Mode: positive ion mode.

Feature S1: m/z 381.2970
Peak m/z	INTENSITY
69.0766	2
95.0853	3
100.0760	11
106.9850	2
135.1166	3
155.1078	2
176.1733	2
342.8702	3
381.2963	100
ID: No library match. No confident formula. By mass alone: 135.1166 C10H15+, 100.0760 C5H10NO+, 95.0853 C7H11+. Eluted at 7.2 min.

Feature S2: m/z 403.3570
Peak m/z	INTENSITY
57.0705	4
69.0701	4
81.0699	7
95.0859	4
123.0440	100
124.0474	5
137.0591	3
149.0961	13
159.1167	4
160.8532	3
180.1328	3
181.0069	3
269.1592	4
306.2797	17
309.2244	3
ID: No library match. No confident formula. By mass alone: 149.0961 C10H13O+, 123.0440 C7H7O2+, 81.0699 C6H9+. Eluted at 7.2 min.

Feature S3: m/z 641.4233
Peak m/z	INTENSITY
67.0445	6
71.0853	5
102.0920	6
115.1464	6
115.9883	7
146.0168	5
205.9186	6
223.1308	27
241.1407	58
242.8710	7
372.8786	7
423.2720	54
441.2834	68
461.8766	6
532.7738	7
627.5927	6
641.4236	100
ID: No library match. No confident formula. By mass alone: 102.0920 C5H12NO+, 71.0853 C5H11+. Eluted at 7.2 min.

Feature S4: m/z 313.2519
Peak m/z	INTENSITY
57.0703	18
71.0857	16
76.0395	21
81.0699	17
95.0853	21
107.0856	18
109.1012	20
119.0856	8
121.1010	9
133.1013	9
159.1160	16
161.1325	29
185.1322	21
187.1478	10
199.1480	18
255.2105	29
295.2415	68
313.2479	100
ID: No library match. No confident formula. Mass differences fit H2O to 295.2415. By mass alone: 161.1325 C12H17+, 133.1013 C10H13+, 121.1010 C9H13+, 119.0856 C9H11+, 109.1012 C8H13+, 107.0856 C8H11+, 95.0853 C7H11+, 81.0699 C6H9+, 76.0395 C2H6NO2+, 71.0857 C5H11+, 57.0703 C4H9+. Eluted at 7.3 min.

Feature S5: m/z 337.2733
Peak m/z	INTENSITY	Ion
55.0548	15	C4H7+
57.0339	15	C3H5O+
67.0545	29	C5H7+
69.0702	25	C5H9+
81.0700	52	C6H9+
83.0856	22	C6H11+
93.0698	14	C7H9+
95.0856	62	C7H11+
97.1013	14	C7H13+
107.0854	11	C8H11+
109.1012	40	C8H13+
121.1011	16	C9H13+
123.1168	16	C9H15+
133.1013	12	C10H13+
135.1167	10	C10H15+
245.2269	12	C18H29+ (C3H8O3 lost)
263.2374	16	C18H31O+ (C3H6O2 lost)
337.2740	100	C21H37O3+ (precursor)
ID: Tentatively the lipid MG 18:2 (C21H38O4, [M+H-H2O]+). Estimated probability 0.58. Eluted at 7.4 min.

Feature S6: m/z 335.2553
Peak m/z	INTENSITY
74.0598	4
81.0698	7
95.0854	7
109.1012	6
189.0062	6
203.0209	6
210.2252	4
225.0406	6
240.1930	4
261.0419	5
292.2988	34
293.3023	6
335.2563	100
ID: The ion is C19H36NaO3+. Another ion of the same compound would help confirm this. Eluted at 7.6 min.

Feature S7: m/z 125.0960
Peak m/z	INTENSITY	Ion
55.0185	8	C3H3O+ (C5H10 lost)
55.0548	43	C4H7+ (C4H6O lost)
67.0545	9	C5H7+ (C3H6O lost)
69.0702	38	C5H9+ (C3H4O lost)
79.0545	20	C6H7+ (C2H6O lost)
81.0146	5
81.0701	34	C6H9+ (C2H4O lost)
83.0493	12	C5H7O+ (C3H6 lost)
83.0605	17
84.0445	27
84.0556	10
84.9598	73
97.1013	21	C7H13+ (CO lost)
102.9484	5
102.9703	18
107.0602	13
107.0855	16	C8H11+ (H2O lost)
125.0968	100	C8H13O+ (precursor)
ID: The ion is C8H13O+. May be an in-source fragment. Estimated probability 1.00. Eluted at 7.6 min.

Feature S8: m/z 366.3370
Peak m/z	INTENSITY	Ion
62.0606	5	C2H8NO+
67.0548	6	C5H7+
69.0704	13	C5H9+
81.0701	5	C6H9+
87.0446	6	C4H7O2+
95.0857	7	C7H11+
104.0703	11	C4H10NO2+
109.1013	6	C8H13+
126.0554	5	C6H8NO2+
135.1176	7	C10H15+
193.1226	17	C12H17O2+
264.2684	94	C18H34N+
264.2947	5
265.2711	7
306.2783	100	C20H36NO+ (C3H8O lost)
307.2822	7
324.2890	13	C20H38NO2+ (C3H6 lost)
348.2636	6
ID: Tentative composition C23H44NO2+. Estimated probability 0.54. Eluted at 7.6 min.

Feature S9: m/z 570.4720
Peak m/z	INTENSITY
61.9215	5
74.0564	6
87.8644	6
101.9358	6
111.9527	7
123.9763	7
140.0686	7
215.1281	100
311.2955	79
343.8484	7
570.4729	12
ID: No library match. Ranked ion formulas (unconfirmed): C33H64NO6+ (48% of fragment height). Assuming C33H64NO6+: main product ions: 311.2955 C20H39O2+, 215.1281 C11H19O4+. Eluted at 7.9 min.

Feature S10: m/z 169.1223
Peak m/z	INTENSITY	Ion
55.0547	15	C4H7+
57.0703	15	C4H9+
67.0545	13	C5H7+
68.9973	14	C3HO2+
69.0701	9	C5H9+
71.0131	65	C3H3O2+ (C7H14 lost)
81.0699	20	C6H9+ (C4H8O2 lost)
83.0858	9	C6H11+ (C4H6O2 lost)
88.9685	15
92.0493	4
99.0442	20	C5H7O2+ (C5H10 lost)
112.9999	20
113.0595	32	C6H9O2+ (C4H8 lost)
127.0753	10	C7H11O2+ (C3H6 lost)
127.9674	4
128.9507	82
146.9613	64
169.1222	100	C10H17O2+ (precursor)
ID: C10H17O2+; most likely C10H16O2 as [M+H]+. No structure assigned. Estimated probability 0.93. Eluted at 8.1 min.
Chance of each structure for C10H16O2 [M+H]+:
  dec-1-ene-1,3-dione, CCCCCCCC(=O)C=C=O (25%)
  4-heptyloxet-2-one, CCCCCCCC1=CC(=O)O1 (4%)
  3-octylideneoxiran-2-one, CCCCCCCC=C1OC1=O (3%)
  something else (68%)

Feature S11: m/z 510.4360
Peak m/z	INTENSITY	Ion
57.0703	31	C4H9+
71.0858	38	C5H11+
83.8816	5
85.1012	12	C6H13+
89.0597	100
95.0856	6	C7H11+
133.0858	55
171.8096	7
177.1114	8
196.8094	6
247.9110	7
493.4080	8	C27H57O7+ (NH3 lost)
ID: [M+NH4]+ of C27H56O7; a weak lead is CCCCCCCCCCCCCCCOCCOCCOCCOCCOCCOCCO or something close to it. Likely class: Organooxygen compounds. Estimated probability 0.64. Eluted at 8.2 min.
Chance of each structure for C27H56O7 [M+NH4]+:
  CCCCCCCCCCCCCCCOCCOCCOCCOCCOCCOCCO (64%)
  something else (36%)

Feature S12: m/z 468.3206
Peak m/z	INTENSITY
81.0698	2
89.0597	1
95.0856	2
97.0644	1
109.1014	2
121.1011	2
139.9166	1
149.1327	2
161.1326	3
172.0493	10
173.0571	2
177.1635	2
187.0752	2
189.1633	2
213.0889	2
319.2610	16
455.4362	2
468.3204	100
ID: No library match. No confident formula. By mass alone: 161.1326 C12H17+, 149.1327 C11H17+, 121.1011 C9H13+, 109.1014 C8H13+, 95.0856 C7H11+, 89.0597 C4H9O2+, 81.0698 C6H9+. Eluted at 8.3 min.

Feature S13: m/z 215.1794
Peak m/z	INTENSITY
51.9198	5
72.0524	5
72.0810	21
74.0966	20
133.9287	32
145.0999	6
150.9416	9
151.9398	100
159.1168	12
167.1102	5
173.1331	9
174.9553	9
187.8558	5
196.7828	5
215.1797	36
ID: Tentative composition C16H23+. This spectrum alone may not be enough to confirm it. Much of the strong signal is not assigned to this ion. Eluted at 8.4 min.

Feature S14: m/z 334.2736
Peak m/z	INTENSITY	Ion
78.1088	2
94.0652	4	C6H8N+
112.1395	2
114.9062	3
131.8773	2
136.1122	20	C9H14N+
223.0183	3
286.7381	2
302.2470	3	C20H32NO+ (CH4O lost)
334.2740	100	C21H36NO2+ (precursor)
ID: Tentative composition C21H36NO2+. Another ion of the same compound would help confirm this. Estimated probability 0.75. Eluted at 8.5 min.

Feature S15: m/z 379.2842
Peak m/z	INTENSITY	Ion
57.0703	11	C4H9+
68.0644	2
83.0478	2
85.0649	17	C5H9O+
104.9879	3
107.0861	3
135.1170	3
155.0095	3
185.9870	2
193.1225	3
259.9882	3
263.1737	4
263.2001	100	C17H27O2+
347.2581	6	C22H35O3+ (CH4O lost)
379.2824	3	C23H39O4+ (precursor)
ID: C23H39O4+; most likely C23H38O4 as [M+H]+. No structure assigned. Estimated probability 0.73. Eluted at 8.6 min.

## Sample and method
Organism or sample type: Homo sapiens
Instrument: Q Exactive
Preparation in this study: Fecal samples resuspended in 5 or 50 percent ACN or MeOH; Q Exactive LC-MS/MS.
Extract: 50% acetonitrile
Material: feces
Title: Fecal characterization test dataset
